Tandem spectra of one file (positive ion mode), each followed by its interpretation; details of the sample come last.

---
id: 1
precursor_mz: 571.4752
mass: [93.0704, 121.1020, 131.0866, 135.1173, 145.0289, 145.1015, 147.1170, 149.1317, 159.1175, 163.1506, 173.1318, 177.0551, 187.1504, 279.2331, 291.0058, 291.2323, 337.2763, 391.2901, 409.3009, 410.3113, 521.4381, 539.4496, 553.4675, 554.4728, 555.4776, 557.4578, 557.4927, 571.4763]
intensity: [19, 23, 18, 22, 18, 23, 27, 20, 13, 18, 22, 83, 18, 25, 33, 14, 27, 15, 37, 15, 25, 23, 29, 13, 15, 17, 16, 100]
ion: ["C7H9+", "C9H13+", "C10H11+", "C10H15+", "C9H5O2+", "C11H13+", "C11H15+", null, "C12H15+", null, null, "C10H9O3+", null, "C18H31O2+", null, "C19H31O2+", "C21H37O3+", null, null, null, "C36H57O2+", "C36H59O3+", null, null, null, "C36H61O4+", null, "precursor"]
Assignment: Best ion formula, uncertain: C37H63O4+. Confidence 0.59. tR 8.0 min.

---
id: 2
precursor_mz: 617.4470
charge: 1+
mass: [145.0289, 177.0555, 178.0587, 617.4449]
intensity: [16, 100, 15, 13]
ion: ["C9H5O2+", "C10H9O3+", null, "precursor"]
Assignment: [M+H]+ of C37H60O7; a weak lead is COc1cc(C=CC(=O)OCC2COC(=O)CCCCCCCCCCCCCCCCCCCCCCCO2)ccc1O or something close to it. Confidence 0.51. tR 8.1 min.
Possible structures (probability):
COc1cc(C=CC(=O)OCC2COC(=O)CCCCCCCCCCCCCCCCCCCCCCCO2)ccc1O as [M+H]+: 0.32
COc1cc(C=CC(=O)OCCCCCCCCCCCCCCCCCCCCCCCC(=O)OCC(O)CO)ccc1O as [M+H-H2O]+: 0.09
not listed: 0.59

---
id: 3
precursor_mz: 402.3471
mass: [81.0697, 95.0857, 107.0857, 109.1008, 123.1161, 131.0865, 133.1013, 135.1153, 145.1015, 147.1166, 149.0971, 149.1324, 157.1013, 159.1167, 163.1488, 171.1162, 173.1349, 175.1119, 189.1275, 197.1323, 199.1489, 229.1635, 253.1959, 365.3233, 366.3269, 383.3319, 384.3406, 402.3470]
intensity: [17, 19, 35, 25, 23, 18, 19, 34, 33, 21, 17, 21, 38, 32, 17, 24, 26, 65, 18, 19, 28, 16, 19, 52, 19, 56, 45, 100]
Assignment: Ion C27H45O2+, likely [M+H]+ of C27H44O2; structure open. Likely class: Steroids and steroid derivatives. The selected precursor is its M+1 isotope peak. Confidence 0.79. tR 8.0 min.

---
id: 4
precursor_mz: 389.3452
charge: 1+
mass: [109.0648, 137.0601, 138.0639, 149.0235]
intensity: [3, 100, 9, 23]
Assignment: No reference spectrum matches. Ranked ion formulas (unconfirmed): C26H45O2+ (56% of fragment height). tR 8.1 min.

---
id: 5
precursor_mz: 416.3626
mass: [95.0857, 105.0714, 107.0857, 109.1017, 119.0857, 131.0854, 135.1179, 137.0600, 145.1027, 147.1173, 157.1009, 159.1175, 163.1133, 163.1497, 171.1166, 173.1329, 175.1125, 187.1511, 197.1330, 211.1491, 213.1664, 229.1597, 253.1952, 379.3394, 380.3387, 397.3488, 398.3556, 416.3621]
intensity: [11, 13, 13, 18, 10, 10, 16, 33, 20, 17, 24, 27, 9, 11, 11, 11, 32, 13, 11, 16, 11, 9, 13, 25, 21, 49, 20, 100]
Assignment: Ion C28H47O2+, likely [M+H]+ of C28H46O2; structure open. Likely class: Steroids and steroid derivatives. The selected precursor is its M+1 isotope peak. Confidence 0.77. tR 8.1 min.

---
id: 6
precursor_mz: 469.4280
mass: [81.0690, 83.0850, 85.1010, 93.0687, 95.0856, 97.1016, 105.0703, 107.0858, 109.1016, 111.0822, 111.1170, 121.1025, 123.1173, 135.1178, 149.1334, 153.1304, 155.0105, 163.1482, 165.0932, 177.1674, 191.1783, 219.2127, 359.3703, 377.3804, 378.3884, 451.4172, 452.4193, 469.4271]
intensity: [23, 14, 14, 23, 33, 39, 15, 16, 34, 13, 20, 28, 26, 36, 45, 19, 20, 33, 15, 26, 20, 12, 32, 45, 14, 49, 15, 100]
ion: [null, "C6H11+", "C6H13+", null, "C7H11+", "C7H13+", "C8H9+", "C8H11+", "C8H13+", null, "C8H15+", "C9H13+", "C9H15+", "C10H15+", "C11H17+", null, null, "C12H19+", null, null, null, "C16H27+", "C26H47+", "C26H49O+", null, "C29H55O3+", null, "precursor"]
Assignment: Tentatively the lipid MG 26:1 (C29H56O4, [M+H]+). Confidence 0.58. tR 8.0 min.

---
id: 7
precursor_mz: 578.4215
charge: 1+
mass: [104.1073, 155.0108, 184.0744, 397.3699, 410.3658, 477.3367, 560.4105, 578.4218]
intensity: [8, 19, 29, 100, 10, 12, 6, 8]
ion: ["C5H14NO+", "C3H8O5P+", "C5H15NO4P+", "C25H49O3+", "C25H48NO3+", "C25H50O6P+", "C30H59NO6P+", "precursor"]
Assignment: Tentatively the lipid LPC 22:1 (C30H60NO7P, [M+H]+). Confidence 0.51. tR 8.0 min.

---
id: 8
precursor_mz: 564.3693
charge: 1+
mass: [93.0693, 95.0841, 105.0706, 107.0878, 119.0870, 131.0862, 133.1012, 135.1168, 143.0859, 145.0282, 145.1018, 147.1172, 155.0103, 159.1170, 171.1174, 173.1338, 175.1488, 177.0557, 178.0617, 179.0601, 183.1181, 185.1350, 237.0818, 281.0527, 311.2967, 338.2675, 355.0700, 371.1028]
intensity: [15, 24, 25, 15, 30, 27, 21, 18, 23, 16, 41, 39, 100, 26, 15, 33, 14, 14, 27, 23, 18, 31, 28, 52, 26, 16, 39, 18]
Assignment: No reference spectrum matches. Formula: undetermined. Low-mass fragments fit 173.1338 C13H17+, 171.1174 C13H15+, 159.1170 C12H15+, 147.1172 C11H15+, 145.1018 C11H13+, 143.0859 C11H11+, 135.1168 C10H15+, 133.1012 C10H13+, 131.0862 C10H11+, 119.0870 C9H11+, 105.0706 C8H9+. tR 7.9 min.
